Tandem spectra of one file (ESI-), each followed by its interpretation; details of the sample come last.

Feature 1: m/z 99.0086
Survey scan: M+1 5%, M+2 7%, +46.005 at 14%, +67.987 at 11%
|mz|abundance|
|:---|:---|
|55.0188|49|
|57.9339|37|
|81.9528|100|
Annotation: Best ion formula, uncertain: C4H3O3-. Eluted at 3.7 min. Energy setting: 35.

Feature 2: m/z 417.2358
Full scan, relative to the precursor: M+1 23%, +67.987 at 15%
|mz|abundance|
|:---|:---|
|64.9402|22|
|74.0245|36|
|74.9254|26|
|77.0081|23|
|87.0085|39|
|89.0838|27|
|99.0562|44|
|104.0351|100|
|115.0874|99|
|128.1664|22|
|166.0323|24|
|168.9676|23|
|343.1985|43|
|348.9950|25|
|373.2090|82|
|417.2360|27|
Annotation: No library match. Candidate ion formulas, none certain: C18H33N4O7- (score 0.53, explains 58%). The first would be C18H34N4O7 as [M-H]-. If C18H33N4O7-: peaks explained: 373.2090 C16H29N4O6-, 343.1985 C15H27N4O5-, 115.0874 C5H11N2O-, 104.0351 C3H6NO3-, 99.0562 C4H7N2O-, 87.0085 C3H3O3-, 74.0245 C2H4NO2-. Eluted at 5.2 min. Energy setting: 35.

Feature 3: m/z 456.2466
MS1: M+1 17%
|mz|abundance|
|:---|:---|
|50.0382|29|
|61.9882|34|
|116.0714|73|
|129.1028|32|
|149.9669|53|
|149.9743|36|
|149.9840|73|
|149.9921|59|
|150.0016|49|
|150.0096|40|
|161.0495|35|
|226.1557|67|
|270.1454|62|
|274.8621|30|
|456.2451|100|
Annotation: The ion is C20H34N5O7-. A better scan would help confirm this. (p = 0.98). Eluted at 6.8 min. Energy setting: 35.
Annotated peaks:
  116.0714 = C5H10NO2-
  129.1028 = C6H13N2O-
  149.9669 = C2NO7-
  226.1557 = C11H20N3O2-
  270.1454 = C12H20N3O4-
  456.2451 = C20H34N5O7- (precursor)

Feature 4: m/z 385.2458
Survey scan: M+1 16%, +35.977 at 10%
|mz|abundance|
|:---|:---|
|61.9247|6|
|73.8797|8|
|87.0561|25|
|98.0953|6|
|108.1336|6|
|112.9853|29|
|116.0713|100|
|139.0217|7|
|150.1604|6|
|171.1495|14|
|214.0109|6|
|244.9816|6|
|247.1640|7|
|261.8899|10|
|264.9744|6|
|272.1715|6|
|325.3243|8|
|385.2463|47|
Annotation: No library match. Candidate ion formulas, none certain: C18H33N4O5- (score 0.40, explains 32%). Eluted at 6.9 min. Energy setting: 35.

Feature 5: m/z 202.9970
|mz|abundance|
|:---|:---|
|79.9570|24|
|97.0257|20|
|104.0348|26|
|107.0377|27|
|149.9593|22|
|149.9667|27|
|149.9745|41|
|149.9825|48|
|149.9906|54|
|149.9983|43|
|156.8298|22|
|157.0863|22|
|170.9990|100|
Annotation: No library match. No formula scored well. The spectrum may be mixed. Eluted at 8.1 min. Energy setting: 35.

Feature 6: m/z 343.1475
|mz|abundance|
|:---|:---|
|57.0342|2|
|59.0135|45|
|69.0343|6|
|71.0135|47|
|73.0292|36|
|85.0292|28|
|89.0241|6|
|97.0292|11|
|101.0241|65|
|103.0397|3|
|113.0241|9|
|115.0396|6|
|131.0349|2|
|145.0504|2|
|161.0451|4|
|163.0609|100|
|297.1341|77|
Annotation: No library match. No formula scored well. The spectrum may be mixed. Eluted at 8.2 min. Energy setting: 35.

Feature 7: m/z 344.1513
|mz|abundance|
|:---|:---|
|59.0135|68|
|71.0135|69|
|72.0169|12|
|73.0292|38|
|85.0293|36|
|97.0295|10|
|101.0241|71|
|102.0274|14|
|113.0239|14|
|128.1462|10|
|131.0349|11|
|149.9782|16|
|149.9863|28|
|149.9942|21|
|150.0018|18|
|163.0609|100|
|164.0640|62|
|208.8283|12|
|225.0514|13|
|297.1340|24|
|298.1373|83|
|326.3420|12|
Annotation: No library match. No formula scored well. Eluted at 8.2 min. Energy setting: 35.

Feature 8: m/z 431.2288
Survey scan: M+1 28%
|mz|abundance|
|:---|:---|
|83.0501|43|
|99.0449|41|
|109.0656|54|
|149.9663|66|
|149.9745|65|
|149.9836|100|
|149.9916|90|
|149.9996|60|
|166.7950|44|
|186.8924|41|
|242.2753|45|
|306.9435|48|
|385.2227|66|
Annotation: The ion is C21H35O9-. A better scan would help confirm this. Some main peaks are unassigned, so the spectrum may be mixed. Eluted at 8.5 min. Energy setting: 35.

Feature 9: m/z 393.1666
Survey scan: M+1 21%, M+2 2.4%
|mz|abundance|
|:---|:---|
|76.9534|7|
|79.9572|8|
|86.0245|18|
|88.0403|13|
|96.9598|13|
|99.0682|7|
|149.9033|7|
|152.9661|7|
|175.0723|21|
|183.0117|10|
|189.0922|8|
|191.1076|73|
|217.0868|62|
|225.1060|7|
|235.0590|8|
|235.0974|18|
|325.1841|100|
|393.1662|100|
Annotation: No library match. No formula scored well. Eluted at 9.2 min. Energy setting: 35.

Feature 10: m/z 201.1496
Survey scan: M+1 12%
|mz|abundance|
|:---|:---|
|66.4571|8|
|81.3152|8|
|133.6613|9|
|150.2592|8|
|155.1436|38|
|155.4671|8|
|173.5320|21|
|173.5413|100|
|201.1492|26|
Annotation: Best ion formula, uncertain: C11H21O3-. A better scan would help confirm this. Some main peaks are unassigned, so the spectrum may be mixed. Eluted at 10.0 min. Energy setting: 35.

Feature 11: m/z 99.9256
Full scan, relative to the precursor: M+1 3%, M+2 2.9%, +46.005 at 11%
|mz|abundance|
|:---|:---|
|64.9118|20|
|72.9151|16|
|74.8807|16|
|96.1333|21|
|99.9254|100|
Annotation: Likely inorganic or metal-containing ion. (p = 0.65). Eluted at 11.9 min. Energy setting: 35.

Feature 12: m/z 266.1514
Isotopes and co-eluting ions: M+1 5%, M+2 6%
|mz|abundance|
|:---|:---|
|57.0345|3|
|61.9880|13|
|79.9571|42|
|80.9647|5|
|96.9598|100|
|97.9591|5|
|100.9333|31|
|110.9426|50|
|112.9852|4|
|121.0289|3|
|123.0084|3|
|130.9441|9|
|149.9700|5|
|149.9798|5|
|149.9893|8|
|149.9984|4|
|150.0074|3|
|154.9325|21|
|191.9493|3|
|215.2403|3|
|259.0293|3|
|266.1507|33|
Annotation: The ion is C12H25O4S-. The selected precursor is its M+1 isotope peak. (p = 0.98). Eluted at 12.0 min. Energy setting: 35.

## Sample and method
Organism or sample type: Homo sapiens
Mass spectrometer: Thermo Fusion Tribrid Orbitrap
Study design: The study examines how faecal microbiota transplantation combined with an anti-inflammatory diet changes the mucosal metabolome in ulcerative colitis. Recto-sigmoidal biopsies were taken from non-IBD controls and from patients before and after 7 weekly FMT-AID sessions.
Sample: clinical group: ulcerative colitis; material: colon biopsy; treatment: after FMT-AID; chromatography: Reversed phase; ACQUITY UPLC CSH C18 (100 x 1 mm, 1.7 um); sample source: Biopsy
Data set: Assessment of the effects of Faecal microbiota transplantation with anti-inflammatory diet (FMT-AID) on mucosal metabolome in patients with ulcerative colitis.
